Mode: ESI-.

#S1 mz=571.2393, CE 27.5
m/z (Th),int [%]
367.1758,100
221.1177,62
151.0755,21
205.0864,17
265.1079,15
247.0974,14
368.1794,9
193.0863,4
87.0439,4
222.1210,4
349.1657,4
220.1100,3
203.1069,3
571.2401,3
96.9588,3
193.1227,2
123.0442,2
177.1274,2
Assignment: Best ion formula, uncertain: C27H39O13-. Confidence 0.88.
Assigned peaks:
m/z 193.0863 C11H13O3-
m/z 205.0864 C12H13O3-
m/z 221.1177 C13H17O3-
m/z 247.0974 C14H15O4-
m/z 265.1079 C14H17O5-
m/z 367.1758 C19H27O7-
m/z 571.2401 precursor

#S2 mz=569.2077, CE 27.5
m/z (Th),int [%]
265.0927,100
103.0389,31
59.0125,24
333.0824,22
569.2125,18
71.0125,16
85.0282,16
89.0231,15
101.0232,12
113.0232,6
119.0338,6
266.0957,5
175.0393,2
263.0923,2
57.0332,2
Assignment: Formula candidates: C28H33N4O7S- (100% of fragment height).

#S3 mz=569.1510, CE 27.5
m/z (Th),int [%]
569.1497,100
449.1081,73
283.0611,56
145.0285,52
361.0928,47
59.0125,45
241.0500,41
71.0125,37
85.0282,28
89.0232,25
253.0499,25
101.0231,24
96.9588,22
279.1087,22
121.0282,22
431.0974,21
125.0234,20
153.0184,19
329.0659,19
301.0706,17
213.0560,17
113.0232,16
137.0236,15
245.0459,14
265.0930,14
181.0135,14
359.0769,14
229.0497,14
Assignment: Ion formula C25H29O15-; adduct and structure open.

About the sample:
Source given for the study: Citrus trifoliata
Acquired on: Q Exactive
Data set: Reference metabolome of Citrus trifoliata, several tissues, redundant spectra removed
